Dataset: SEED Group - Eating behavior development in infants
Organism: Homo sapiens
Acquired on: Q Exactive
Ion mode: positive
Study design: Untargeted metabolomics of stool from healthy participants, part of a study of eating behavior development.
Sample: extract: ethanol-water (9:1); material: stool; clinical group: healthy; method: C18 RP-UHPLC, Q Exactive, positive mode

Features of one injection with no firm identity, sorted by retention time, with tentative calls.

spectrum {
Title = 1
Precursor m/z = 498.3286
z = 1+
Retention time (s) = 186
70.0654 | 63 C4H8N+
72.0810 | 25 C4H10N+
84.0808 | 4 C5H10N+
86.0965 | 9 C5H12N+
87.0441 | 3
89.0597 | 21
109.0050 | 3
110.0713 | 3
120.0807 | 3
129.1022 | 4
133.0858 | 9
135.0204 | 5
143.1178 | 19 C7H15N2O+
153.0312 | 3
171.1128 | 23 C8H15N2O2+
215.1390 | 12 C10H19N2O3+
225.1599 | 3
229.1546 | 100 C11H21N2O3+
230.1579 | 5
270.1808 | 3
328.2230 | 4 C16H30N3O4+
337.1691 | 10
}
Tentatively CCC(C)C(N)C(=O)NC(C(=O)N1CCCC1C(=O)NC(C(=O)NC(C)C(=O)O)C(C)C)C(C)C or a related isomer (C24H43N5O6, [M+H]+). Likely class: Polypeptides.

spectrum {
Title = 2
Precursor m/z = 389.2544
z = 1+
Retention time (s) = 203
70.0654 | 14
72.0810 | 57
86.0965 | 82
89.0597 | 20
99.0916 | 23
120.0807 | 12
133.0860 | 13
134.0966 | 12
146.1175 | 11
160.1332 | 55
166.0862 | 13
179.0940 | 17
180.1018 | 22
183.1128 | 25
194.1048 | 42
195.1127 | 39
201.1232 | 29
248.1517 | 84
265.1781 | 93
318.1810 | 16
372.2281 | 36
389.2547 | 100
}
Precursor loses NH3 to 372.2281. Fragments with one fitting formula: 134.0966 C9H12N+, 120.0807 C8H10N+, 99.0916 C5H11N2+, 89.0597 C4H9O2+, 86.0965 C5H12N+, 72.0810 C4H10N+, 70.0654 C4H8N+.

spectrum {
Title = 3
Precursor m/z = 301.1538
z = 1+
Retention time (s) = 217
70.0654 | 9 C4H8N+
72.0810 | 17 C4H10N+
81.0701 | 7 C6H9+
84.0809 | 11 C5H10N+
86.0965 | 70 C5H12N+
89.0598 | 25
120.0810 | 5 C8H10N+
123.1167 | 7 C9H15+
124.0758 | 19 C7H10NO+
133.0860 | 15
148.0757 | 100 C9H10NO+
156.1384 | 28
162.1126 | 5 C7H16NO3+
165.0549 | 5 C9H9O3+
184.1333 | 9
223.0963 | 8
255.1129 | 12 C15H15N2O2+ loss of C2H6O
259.1442 | 5 C15H19N2O2+ loss of C2H2O
273.1594 | 21 C16H21N2O2+ loss of CO
283.1095 | 5
283.1741 | 8
301.1548 | 50 precursor
}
Best ion formula, uncertain: C17H21N2O3+.

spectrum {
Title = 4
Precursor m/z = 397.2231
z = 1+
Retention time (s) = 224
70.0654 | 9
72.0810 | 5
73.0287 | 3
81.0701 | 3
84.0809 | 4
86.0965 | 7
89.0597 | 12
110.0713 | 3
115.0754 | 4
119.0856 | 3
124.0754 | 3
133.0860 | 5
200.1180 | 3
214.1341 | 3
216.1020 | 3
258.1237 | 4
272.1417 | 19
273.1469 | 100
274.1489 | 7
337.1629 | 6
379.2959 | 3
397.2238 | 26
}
Candidate ion formulas, none certain: C22H29N4O3+ (87% of fragment height). Fragments with one fitting formula: 89.0597 C4H9O2+, 86.0965 C5H12N+, 70.0654 C4H8N+.

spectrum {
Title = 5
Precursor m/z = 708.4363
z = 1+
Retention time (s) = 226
57.0340 | 5 C3H5O+
67.0546 | 1
70.0654 | 2
79.0544 | 3
81.0336 | 3
81.0700 | 1
83.0493 | 2
86.0963 | 1
87.0441 | 4 C4H7O2+
89.0597 | 28 C4H9O2+
91.0542 | 1
95.0491 | 2
101.0597 | 100 C5H9O2+
102.0629 | 2
105.0696 | 1
131.0855 | 1
133.0859 | 15 C6H13O3+
145.0859 | 3
177.1122 | 3
230.1207 | 3
233.1383 | 2
360.1834 | 1
}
Likely formula C31H62O16 ([M+NH4]+, ion C31H66NO16+).
Possible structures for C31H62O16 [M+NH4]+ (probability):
- CCOC(=O)CCOCCOCCOCCOCCOCCOCCOCCOCCOCCOCCOCCOCCOCCO (in silico), p=0.14
- OCCOCCOCCOCCOCCOCCOCCOCCOCCOCCOCCOCCOCCOCCOCC1CO1, p=0.04
- CCC(=O)OCCOCCOCCOCCOCCOCCOCCOCCOCCOCCOCCOCCOCCOCCO (in silico), p=0.03
- other, p=0.79

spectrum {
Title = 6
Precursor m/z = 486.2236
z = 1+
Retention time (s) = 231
70.0654 | 6 C4H8N+
73.0287 | 7 C3H5O2+
87.0441 | 18 C4H7O2+
89.0598 | 20
95.0855 | 7 C7H11+
101.0597 | 16 C5H9O2+
108.0444 | 12 C6H6NO+
124.0754 | 13 C7H10NO+
133.0860 | 9
138.0914 | 45 C8H12NO+
164.0706 | 6 C9H10NO2+
164.1071 | 42 C10H14NO+
168.0656 | 42 C8H10NO3+
182.0812 | 41 C9H12NO3+
192.1019 | 100 C11H14NO2+
289.1180 | 7 C15H17N2O4+
295.1284 | 23 C14H19N2O5+
303.1692 | 17 C17H23N2O3+
345.1448 | 37 C18H21N2O5+
349.1396 | 46 C17H21N2O6+
468.2130 | 5 C25H30N3O6+ loss of H2O
486.2213 | 15 precursor
}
Likely formula C25H31N3O7 ([M+H]+, ion C25H32N3O7+).

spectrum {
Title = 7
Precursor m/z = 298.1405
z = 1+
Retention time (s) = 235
69.0703 | 2 C5H9+
70.0655 | 5 C4H8N+
72.0810 | 2 C4H10N+
81.0700 | 4 C6H9+
84.0809 | 5 C5H10N+
85.0285 | 10 C4H5O2+
86.0965 | 5 C5H12N+
87.0440 | 4 C4H7O2+
93.0699 | 3 C7H9+
95.0855 | 5 C7H11+
107.0856 | 3 C8H11+
109.1011 | 2 C8H13+
110.0713 | 2
121.1012 | 2
135.1166 | 2 C10H15+
140.0164 | 23
182.0270 | 14
210.0582 | 4
212.1431 | 4 C15H18N+ loss of CH3NaO3
252.1718 | 2
279.2071 | 2
298.1410 | 100 precursor
}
Likely formula C16H21NO3 ([M+Na]+, ion C16H21NNaO3+). Another ion of the same compound would help confirm this.

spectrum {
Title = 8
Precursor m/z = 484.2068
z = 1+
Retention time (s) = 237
70.0654 | 10 C4H8N+
73.0287 | 9 C3H5O2+
87.0441 | 8 C4H7O2+
89.0597 | 31
103.0390 | 7 C4H7O3+
133.0860 | 15
139.0865 | 12 C7H11N2O+
162.0914 | 6 C10H12NO+
164.0709 | 10 C9H10NO2+
166.0498 | 7 C8H8NO3+
182.0813 | 9 C9H12NO3+
190.0862 | 33 C11H12NO2+
215.1280 | 74 C11H19O4+
226.0866 | 8 C14H12NO2+
269.0921 | 7 C15H13N2O3+
287.1024 | 16 C15H15N2O4+
301.1178 | 13 C16H17N2O4+
303.1331 | 6 C16H19N2O4+
319.1281 | 8 C16H19N2O5+
347.1240 | 100 C17H19N2O6+
359.1227 | 7 C18H19N2O6+
467.1806 | 15 C25H27N2O7+ loss of NH3
}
Likely formula C25H29N3O7 ([M+H]+, ion C25H30N3O7+).

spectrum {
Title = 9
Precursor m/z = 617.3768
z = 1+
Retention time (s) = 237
70.0655 | 2
71.0494 | 5 C4H7O+
86.0966 | 1
87.0441 | 3
89.0598 | 22 C4H9O2+
115.0754 | 100 C6H11O2+
116.0786 | 3
133.0860 | 10 C6H13O3+
159.1019 | 2
177.1124 | 2
}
Best ion formula, uncertain: C28H57O14+. Another ion of the same compound would help confirm this.

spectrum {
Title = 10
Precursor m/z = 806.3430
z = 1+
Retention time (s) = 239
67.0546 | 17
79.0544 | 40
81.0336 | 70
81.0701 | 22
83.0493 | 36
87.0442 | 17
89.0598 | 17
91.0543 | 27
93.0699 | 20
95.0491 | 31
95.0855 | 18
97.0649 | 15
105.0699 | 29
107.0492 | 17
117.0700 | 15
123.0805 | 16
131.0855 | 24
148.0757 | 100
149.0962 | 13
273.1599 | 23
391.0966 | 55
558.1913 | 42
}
Fragments with one fitting formula: 149.0962 C10H13O+, 131.0855 C10H11+, 117.0700 C9H9+, 105.0699 C8H9+, 95.0855 C7H11+, 93.0699 C7H9+, 91.0543 C7H7+, 89.0598 C4H9O2+, 87.0442 C4H7O2+, 83.0493 C5H7O+, 81.0701 C6H9+, 81.0336 C5H5O+, 79.0544 C6H7+, 67.0546 C5H7+.

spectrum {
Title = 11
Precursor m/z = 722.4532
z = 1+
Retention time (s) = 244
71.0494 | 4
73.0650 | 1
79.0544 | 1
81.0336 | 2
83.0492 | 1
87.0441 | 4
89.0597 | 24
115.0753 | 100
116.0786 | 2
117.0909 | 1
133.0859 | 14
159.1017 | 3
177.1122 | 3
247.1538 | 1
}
Candidate ion formulas, none certain: C32H68NO16+ (96% of fragment height). Fragments with one fitting formula: 89.0597 C4H9O2+.

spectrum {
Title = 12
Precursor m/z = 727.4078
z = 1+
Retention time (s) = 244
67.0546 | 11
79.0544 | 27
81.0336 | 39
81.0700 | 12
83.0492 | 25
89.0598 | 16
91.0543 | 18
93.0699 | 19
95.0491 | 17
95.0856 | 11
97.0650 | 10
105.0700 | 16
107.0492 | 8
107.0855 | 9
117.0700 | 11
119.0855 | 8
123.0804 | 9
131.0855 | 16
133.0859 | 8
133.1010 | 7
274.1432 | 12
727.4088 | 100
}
Fragments with one fitting formula: 133.1010 C10H13+, 131.0855 C10H11+, 119.0855 C9H11+, 117.0700 C9H9+, 107.0855 C8H11+, 105.0700 C8H9+, 97.0650 C6H9O+, 95.0856 C7H11+, 93.0699 C7H9+, 91.0543 C7H7+, 89.0598 C4H9O2+, 81.0700 C6H9+, 81.0336 C5H5O+, 79.0544 C6H7+, 67.0546 C5H7+.

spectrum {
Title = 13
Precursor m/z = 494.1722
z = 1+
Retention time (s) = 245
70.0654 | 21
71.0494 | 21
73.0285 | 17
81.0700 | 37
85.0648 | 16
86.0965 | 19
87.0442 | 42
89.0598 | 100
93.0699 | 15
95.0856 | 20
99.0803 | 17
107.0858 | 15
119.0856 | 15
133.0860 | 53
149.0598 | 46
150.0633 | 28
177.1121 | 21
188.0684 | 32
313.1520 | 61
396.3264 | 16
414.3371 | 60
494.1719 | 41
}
Fragments with one fitting formula: 119.0856 C9H11+, 107.0858 C8H11+, 95.0856 C7H11+, 93.0699 C7H9+, 89.0598 C4H9O2+, 87.0442 C4H7O2+, 86.0965 C5H12N+, 81.0700 C6H9+, 73.0285 C3H5O2+, 71.0494 C4H7O+, 70.0654 C4H8N+.

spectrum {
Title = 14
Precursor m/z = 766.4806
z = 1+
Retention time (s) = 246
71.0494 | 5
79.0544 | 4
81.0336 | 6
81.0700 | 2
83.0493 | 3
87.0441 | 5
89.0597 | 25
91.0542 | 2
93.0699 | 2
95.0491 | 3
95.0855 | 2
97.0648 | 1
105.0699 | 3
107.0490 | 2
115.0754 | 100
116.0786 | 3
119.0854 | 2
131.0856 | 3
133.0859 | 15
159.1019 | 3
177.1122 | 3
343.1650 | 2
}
Fragments with one fitting formula: 89.0597 C4H9O2+, 81.0336 C5H5O+, 71.0494 C4H7O+.

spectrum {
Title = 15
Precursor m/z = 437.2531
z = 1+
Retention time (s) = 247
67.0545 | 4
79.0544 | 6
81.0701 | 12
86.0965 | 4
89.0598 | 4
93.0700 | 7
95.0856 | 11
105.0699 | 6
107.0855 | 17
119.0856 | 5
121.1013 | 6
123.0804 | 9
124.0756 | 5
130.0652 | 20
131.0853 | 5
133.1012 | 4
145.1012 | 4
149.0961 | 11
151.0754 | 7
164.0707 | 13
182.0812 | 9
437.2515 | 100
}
Candidate ion formulas, none certain: C25H33N4O3+ (100% of fragment height). Fragments with one fitting formula: 145.1012 C11H13+, 133.1012 C10H13+, 131.0853 C10H11+, 130.0652 C9H8N+, 119.0856 C9H11+, 107.0855 C8H11+, 105.0699 C8H9+, 95.0856 C7H11+, 93.0700 C7H9+, 89.0598 C4H9O2+, 86.0965 C5H12N+, 81.0701 C6H9+, 79.0544 C6H7+, 67.0545 C5H7+.

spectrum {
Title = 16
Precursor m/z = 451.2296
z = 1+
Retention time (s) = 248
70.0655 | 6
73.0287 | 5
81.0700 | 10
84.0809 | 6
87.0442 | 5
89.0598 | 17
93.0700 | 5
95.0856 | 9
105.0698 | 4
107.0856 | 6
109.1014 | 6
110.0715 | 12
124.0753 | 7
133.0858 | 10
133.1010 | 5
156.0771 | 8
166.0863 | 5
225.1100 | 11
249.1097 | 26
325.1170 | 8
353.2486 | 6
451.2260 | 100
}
Fragments with one fitting formula: 133.1010 C10H13+, 109.1014 C8H13+, 107.0856 C8H11+, 105.0698 C8H9+, 95.0856 C7H11+, 93.0700 C7H9+, 89.0598 C4H9O2+, 87.0442 C4H7O2+, 84.0809 C5H10N+, 81.0700 C6H9+, 73.0287 C3H5O2+, 70.0655 C4H8N+.

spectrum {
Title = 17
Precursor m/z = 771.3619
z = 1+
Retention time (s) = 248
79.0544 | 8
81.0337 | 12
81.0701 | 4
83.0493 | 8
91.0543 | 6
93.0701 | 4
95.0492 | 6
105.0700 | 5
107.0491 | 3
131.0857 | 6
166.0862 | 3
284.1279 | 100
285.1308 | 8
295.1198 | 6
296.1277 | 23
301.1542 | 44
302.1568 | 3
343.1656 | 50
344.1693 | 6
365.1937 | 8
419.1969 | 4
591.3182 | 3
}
Fragments with one fitting formula: 131.0857 C10H11+, 91.0543 C7H7+, 83.0493 C5H7O+, 81.0337 C5H5O+, 79.0544 C6H7+.

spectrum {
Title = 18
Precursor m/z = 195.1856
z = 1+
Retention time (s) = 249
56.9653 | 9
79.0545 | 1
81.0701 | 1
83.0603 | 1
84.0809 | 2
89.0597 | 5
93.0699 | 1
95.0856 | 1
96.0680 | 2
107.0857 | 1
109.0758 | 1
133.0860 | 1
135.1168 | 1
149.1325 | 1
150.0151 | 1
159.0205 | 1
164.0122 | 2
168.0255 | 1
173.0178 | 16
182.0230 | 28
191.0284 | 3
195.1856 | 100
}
Best ion formula, uncertain: C12H23N2+. A better scan would help confirm this.

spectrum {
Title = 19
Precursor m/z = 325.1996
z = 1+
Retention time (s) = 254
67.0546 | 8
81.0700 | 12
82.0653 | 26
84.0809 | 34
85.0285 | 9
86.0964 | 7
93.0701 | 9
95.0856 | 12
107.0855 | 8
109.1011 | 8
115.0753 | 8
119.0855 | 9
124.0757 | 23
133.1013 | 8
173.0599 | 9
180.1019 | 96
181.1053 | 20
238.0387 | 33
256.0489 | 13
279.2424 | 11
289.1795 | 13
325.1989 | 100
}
Precursor loses 2 H2O to 289.1795. Fragments with one fitting formula: 133.1013 C10H13+, 119.0855 C9H11+, 109.1011 C8H13+, 107.0855 C8H11+, 95.0856 C7H11+, 93.0701 C7H9+, 86.0964 C5H12N+, 85.0285 C4H5O2+, 84.0809 C5H10N+, 82.0653 C5H8N+, 81.0700 C6H9+, 67.0546 C5H7+.

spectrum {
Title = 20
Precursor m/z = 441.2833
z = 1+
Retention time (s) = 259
67.0546 | 19 C5H7+
81.0700 | 57 C6H9+
85.0649 | 28 C5H9O+
93.0699 | 26 C7H9+
95.0855 | 35 C7H11+
99.0804 | 41 C6H11O+
107.0855 | 39 C8H11+
109.1011 | 18 C8H13+
119.0855 | 26 C9H11+
121.1012 | 20
133.1011 | 24 C10H13+
145.1010 | 22 C11H13+
147.1168 | 19 C11H15+
149.0959 | 19 C10H13O+
159.1169 | 20 C12H15+
243.1377 | 23
351.2319 | 65 C24H31O2+ loss of H10O5
352.2350 | 30
369.2424 | 100 C24H33O3+ loss of H8O4
370.2457 | 44
387.2534 | 49 C24H35O4+ loss of 3 H2O
405.2641 | 24 C24H37O5+ loss of 2 H2O
}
Best ion formula, uncertain: C24H41O7+.

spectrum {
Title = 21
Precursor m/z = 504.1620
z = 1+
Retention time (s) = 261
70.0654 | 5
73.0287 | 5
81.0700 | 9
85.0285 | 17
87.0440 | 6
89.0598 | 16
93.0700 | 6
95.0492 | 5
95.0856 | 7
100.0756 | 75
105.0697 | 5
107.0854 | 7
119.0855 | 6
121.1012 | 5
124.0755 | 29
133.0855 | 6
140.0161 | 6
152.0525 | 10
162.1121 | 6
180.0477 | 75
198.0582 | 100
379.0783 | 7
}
Fragments with one fitting formula: 119.0855 C9H11+, 107.0854 C8H11+, 105.0697 C8H9+, 95.0856 C7H11+, 93.0700 C7H9+, 89.0598 C4H9O2+, 87.0440 C4H7O2+, 85.0285 C4H5O2+, 81.0700 C6H9+, 73.0287 C3H5O2+, 70.0654 C4H8N+.

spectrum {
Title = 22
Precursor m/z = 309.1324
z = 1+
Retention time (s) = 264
81.0700 | 31 C6H9+
93.0699 | 31 C7H9+
119.0854 | 25 C9H11+
133.1011 | 24 C10H13+
161.0961 | 25 C11H13O+
195.1014 | 43 C11H15O3+
197.0803 | 67 C10H13O4+
199.0753 | 55 C13H11O2+
203.1064 | 27 C13H15O2+
217.0861 | 60 C13H13O3+ loss of C3H8O3
227.0702 | 27 C14H11O3+ loss of C2H10O3
231.1015 | 100 C14H15O3+ loss of C2H6O3
247.0964 | 24 C14H15O4+ loss of C2H6O2
259.0961 | 49 C15H15O4+ loss of CH6O2
263.1276 | 43 C15H19O4+ loss of CH2O2
264.1703 | 26
273.1845 | 73
287.1162 | 37
291.1227 | 58 C16H19O5+ loss of H2O
291.1952 | 33
305.1259 | 29
309.1301 | 37 precursor
}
Likely formula C16H20O6 ([M+H]+, ion C16H21O6+).
Possible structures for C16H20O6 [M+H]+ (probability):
- COC1=C(OC)C(=O)C(CC=C(C)CCC(=O)O)=C(C)C1=O, p=0.10
- COC1=C(OC)C(=O)C(CCC2(C)CCC(=O)O2)=C(C)C1=O, p=0.07
- COCC12C(=O)C(OC)=CC(=O)C1CC=C(C)C2CC(=O)O, p=0.05
- other, p=0.78
